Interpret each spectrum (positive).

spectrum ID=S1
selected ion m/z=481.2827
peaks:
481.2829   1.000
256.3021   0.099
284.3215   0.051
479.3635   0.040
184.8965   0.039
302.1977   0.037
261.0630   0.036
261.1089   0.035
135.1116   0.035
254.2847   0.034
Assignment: Composition C28H43NaO3P+; not identified further. Another ion of the same compound would help confirm this. RT = 8.5 min

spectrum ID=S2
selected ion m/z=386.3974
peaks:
284.3316   1.000 C19H42N+
282.3143   0.882
300.3267   0.712 C19H42NO+
368.3887   0.232 C24H50NO+
301.3289   0.208
285.3348   0.144
283.3158   0.129
338.3808   0.083 C23H48N+
386.3993   0.033 C24H52NO2+ (precursor)
384.4047   0.032
Assignment: C24H52NO2+; most likely C24H51NO2 as [M+H]+. No structure assigned. RT = 9.4 min

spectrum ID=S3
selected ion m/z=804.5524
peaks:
146.9843   1.000 C4H4O4P+
621.4848   0.519
184.0748   0.271
745.4799   0.241 C41H71NaO8P+
622.4909   0.232
804.5540   0.218 C44H80NNaO8P+ (precursor)
599.5024   0.166
746.4827   0.107
283.9973   0.075
623.5038   0.070
Assignment: Tentatively the lipid PC 36:4 (C44H80NO8P, [M+Na]+). RT = 8.2 min

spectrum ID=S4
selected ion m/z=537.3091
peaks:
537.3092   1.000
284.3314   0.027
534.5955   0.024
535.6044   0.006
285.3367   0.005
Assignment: Tentative composition C31H47NaO4P+. Another ion of the same compound would help confirm this. RT = 8.2 min

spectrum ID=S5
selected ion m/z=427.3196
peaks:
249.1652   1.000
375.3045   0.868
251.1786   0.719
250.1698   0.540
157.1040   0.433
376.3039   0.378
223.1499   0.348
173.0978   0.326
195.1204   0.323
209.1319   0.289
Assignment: Composition C28H43O3+; not identified further. This scan alone may not settle the call. RT = 8.0 min

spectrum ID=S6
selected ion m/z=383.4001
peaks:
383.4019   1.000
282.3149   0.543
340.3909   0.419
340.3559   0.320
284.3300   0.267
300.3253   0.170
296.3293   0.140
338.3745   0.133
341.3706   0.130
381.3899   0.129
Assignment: Tentative composition C24H51N2O+. This scan alone may not settle the call. RT = 9.5 min

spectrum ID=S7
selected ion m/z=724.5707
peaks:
206.1914   1.000 C14H24N+
234.2223   0.513 C16H28N+
544.5066   0.237
207.1944   0.174
545.5115   0.103
235.2252   0.103
661.4387   0.101
605.3727   0.087
549.3109   0.078
679.4473   0.049
Assignment: Tentatively the lipid HexCer 36:3;O2 (C42H77NO8, [M+H]+). RT = 9.2 min

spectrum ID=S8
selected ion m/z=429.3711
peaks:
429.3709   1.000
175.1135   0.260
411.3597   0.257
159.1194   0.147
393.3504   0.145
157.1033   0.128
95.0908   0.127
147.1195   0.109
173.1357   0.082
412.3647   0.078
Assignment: No annotation. RT = 8.6 min

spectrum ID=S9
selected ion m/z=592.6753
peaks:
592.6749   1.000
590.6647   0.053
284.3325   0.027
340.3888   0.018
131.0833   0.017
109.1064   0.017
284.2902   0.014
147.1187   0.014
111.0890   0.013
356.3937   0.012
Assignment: Tentative composition C41H86N+. RT = 8.5 min

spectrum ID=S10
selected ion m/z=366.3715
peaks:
284.2949   1.000 C18H38NO+
366.3709   0.228 C24H48NO+ (precursor)
285.2962   0.176
102.0963   0.065
326.3378   0.058
127.0437   0.026
282.3156   0.023
183.1177   0.021
Assignment: Tentatively N-cyclohexyloctadecanamide, CCCCCCCCCCCCCCCCCC(=O)NC1CCCCC1 or a related isomer (C24H47NO, [M+H]+). RT = 8.8 min.
Chance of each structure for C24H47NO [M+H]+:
- 0.63 N-cyclohexyloctadecanamide, CCCCCCCCCCCCCCCCCC(=O)NC1CCCCC1
- 0.37 not listed

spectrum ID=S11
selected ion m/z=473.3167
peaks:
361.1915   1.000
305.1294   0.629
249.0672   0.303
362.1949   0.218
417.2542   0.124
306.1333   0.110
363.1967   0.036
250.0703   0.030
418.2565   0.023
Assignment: Formula candidates: C31H41N2O2+ (65% of fragment height). RT = 8.4 min

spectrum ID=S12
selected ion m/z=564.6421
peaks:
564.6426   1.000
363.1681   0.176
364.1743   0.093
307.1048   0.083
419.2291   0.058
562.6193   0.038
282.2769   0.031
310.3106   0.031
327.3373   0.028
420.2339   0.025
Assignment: Tentative composition C39H82N+. This scan alone may not settle the call. RT = 8.9 min

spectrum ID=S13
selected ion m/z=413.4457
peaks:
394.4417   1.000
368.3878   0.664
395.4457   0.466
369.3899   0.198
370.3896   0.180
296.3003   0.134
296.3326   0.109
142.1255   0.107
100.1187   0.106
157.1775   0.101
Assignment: Unknown. RT = 9.7 min

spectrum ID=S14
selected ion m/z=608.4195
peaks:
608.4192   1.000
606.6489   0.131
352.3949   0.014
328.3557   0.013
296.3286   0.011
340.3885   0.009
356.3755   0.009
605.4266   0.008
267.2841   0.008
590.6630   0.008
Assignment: Tentative composition C36H60NNaO3P+. Another ion of the same compound would help confirm this. RT = 9.7 min

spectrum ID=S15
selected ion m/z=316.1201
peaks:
260.0599   1.000 C13H11ClN3O+ (*c1cc(C)cc(-n2nc3ccc(Cl)cc3n2)c1O)
316.1219   0.501 C17H19ClN3O+ (precursor)
154.0197   0.248 C8H7ClO+•
262.0574   0.196
261.0648   0.165
197.0853   0.146 C10H14ClN2+
107.0509   0.129
135.1165   0.074 C10H15+
300.0920   0.067 C16H15ClN3O+
105.0757   0.052
Assignment: [M+H]+ of C17H18ClN3O, probably Bumetrizole, Cc1cc(-n2nc3ccc(Cl)cc3n2)c(O)c(C(C)(C)C)c1. Likely class: Azoles. RT = 8.2 min.
Chance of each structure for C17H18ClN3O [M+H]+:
- 0.86 Bumetrizole, Cc1cc(-n2nc3ccc(Cl)cc3n2)c(O)c(C(C)(C)C)c1
- 0.14 not listed

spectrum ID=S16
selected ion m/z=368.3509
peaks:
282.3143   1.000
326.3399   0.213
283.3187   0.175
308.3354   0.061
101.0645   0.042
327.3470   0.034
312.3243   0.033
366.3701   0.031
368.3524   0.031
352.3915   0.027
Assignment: Composition C23H46NO2+; not identified further. This scan alone may not settle the call. RT = 9.1 min

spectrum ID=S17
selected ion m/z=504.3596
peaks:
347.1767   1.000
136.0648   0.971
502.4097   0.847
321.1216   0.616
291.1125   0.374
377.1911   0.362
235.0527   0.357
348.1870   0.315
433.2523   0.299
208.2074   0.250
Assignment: Tentative composition C30H51NO3P+. This scan alone may not settle the call. RT = 8.5 min

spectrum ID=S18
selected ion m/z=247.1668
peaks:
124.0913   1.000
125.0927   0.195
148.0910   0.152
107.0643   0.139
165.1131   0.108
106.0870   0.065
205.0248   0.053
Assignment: Tentative composition C12H19N6+. This scan alone may not settle the call. Much of the strong signal is not assigned to this ion. RT = 9.0 min

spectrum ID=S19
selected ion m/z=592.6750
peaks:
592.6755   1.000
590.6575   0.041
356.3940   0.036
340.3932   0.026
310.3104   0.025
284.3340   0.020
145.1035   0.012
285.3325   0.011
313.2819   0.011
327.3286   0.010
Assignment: Tentative composition C41H86N+. RT = 9.3 min

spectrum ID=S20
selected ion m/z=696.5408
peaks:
206.1915   1.000 C14H24N+
234.2223   0.264 C16H28N+
516.4764   0.175
207.1943   0.129
517.4785   0.059
235.2266   0.049
224.2019   0.030
189.1654   0.028
518.4875   0.022
328.3183   0.021
Assignment: Tentatively the lipid HexCer 34:3;O2 (C40H73NO8, [M+H]+). RT = 8.7 min

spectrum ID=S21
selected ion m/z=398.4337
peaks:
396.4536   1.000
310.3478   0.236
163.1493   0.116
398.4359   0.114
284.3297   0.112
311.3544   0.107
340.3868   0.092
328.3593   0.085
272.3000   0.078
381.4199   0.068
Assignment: Tentative composition C26H56NO+. Much of the strong signal is not assigned to this ion. RT = 9.5 min

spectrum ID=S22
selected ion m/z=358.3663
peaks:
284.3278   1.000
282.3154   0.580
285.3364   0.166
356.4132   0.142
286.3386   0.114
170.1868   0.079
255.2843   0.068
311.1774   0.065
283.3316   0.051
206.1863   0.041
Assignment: Composition C22H48NO2+; not identified further. This scan alone may not settle the call. Much of the strong signal is not assigned to this ion. RT = 9.1 min

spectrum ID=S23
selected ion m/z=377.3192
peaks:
252.1869   1.000 C19H24+•
183.1188   0.658 C14H15+
251.1799   0.523 C19H23+
157.1053   0.479
253.1935   0.425
211.1488   0.390 C16H19+
199.1495   0.341 C15H19+
237.1642   0.340 C18H21+
197.1329   0.283 C15H17+
225.1662   0.240 C17H21+
Assignment: Tentative composition C28H41+. RT = 8.9 min.
Chance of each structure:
- 0.08 CC(C)C(C)C=CC(C)C1CC=C2C3=C(CCC21C)C1(C)CCC(O)CC1=CC3 as [M+H-H2O]+
- 0.07 CC(C)C(C)C=CC(C)C1CCC2C3=CC=C4C=CCCC4(C)C3=CCC21C as [M+H]+
- 0.85 not listed

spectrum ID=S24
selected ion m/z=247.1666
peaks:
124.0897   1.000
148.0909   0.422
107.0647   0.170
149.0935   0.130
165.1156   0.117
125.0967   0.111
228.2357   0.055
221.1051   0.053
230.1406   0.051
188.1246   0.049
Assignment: Composition C12H19N6+; not identified further. This scan alone may not settle the call. Much of the strong signal is not assigned to this ion. RT = 8.5 min

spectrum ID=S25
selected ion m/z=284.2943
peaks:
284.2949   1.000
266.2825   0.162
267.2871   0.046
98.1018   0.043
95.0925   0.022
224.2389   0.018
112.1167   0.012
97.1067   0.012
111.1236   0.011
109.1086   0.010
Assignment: Composition C18H38NO+; not identified further. This scan alone may not settle the call. RT = 8.5 min

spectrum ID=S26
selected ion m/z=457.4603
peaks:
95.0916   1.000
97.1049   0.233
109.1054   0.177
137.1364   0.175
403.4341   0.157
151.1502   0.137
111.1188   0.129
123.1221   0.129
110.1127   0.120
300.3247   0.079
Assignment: C29H61O3+; most likely C29H60O3 as [M+H]+. No structure assigned. Much of the strong signal is not assigned to this ion. RT = 9.0 min

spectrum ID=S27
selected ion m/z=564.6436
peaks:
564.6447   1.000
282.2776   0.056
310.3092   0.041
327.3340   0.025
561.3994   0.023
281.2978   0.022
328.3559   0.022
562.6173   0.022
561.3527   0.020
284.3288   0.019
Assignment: Tentative composition C39H82N+. RT = 9.3 min

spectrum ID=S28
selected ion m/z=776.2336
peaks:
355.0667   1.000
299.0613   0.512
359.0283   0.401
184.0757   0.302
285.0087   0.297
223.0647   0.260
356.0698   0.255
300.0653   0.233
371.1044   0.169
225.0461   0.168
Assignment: Reads as siloxane background ion. RT = 9.0 min

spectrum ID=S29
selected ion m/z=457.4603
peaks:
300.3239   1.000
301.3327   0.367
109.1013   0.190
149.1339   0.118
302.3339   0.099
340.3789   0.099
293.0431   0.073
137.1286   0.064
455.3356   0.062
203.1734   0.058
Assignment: Low-mass fragments fit 149.1339 C11H17+, 109.1013 C8H13+. RT = 9.3 min

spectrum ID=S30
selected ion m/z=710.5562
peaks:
192.1771   1.000
220.2081   0.732 C15H26N+
206.1907   0.682 C14H24N+
234.2217   0.237 C16H28N+
530.4980   0.191 C35H64NO2+
221.2069   0.181
531.5076   0.165
184.0752   0.138 C9H12O4+•
177.1710   0.134
109.1056   0.113
Assignment: Tentative composition C41H76NO8+. RT = 9.0 min

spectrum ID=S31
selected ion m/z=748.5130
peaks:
573.4870   1.000 C37H65O4+
184.0751   0.367 C5H15NO4P+
574.4924   0.363
313.2734   0.301 C19H37O3+
239.2377   0.158 C16H31O+
180.1394   0.146 C11H18NO+
507.4054   0.124 C31H55O5+
277.2164   0.122 C18H29O2+
304.2593   0.121
220.1713   0.117 C14H22NO+
Assignment: Tentative composition C39H75NO10P+. RT = 8.2 min

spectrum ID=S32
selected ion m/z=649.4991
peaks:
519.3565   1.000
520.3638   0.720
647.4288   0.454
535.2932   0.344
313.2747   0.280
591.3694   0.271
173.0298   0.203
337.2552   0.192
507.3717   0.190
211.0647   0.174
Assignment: Tentative composition C37H70NaO7+. This scan alone may not settle the call. RT = 9.4 min

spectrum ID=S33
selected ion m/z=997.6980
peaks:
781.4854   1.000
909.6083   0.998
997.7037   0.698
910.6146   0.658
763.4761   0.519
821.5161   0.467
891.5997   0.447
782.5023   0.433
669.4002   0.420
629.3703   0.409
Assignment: Tentative composition C61H99NaO7P+. Another ion of the same compound would help confirm this. RT = 9.2 min

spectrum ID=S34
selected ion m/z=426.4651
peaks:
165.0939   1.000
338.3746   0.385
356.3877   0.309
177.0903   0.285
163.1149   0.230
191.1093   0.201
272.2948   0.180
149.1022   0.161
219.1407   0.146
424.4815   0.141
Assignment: Tentative composition C28H60NO+. This scan alone may not settle the call. Much of the strong signal is not assigned to this ion. RT = 9.1 min

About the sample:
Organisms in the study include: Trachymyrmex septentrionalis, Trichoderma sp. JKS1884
Acquired on: maXis
Material: ants
Time: day 2
Extract: dichloromethane:methanol 2:1
Treatment: untreated (dry)
Title: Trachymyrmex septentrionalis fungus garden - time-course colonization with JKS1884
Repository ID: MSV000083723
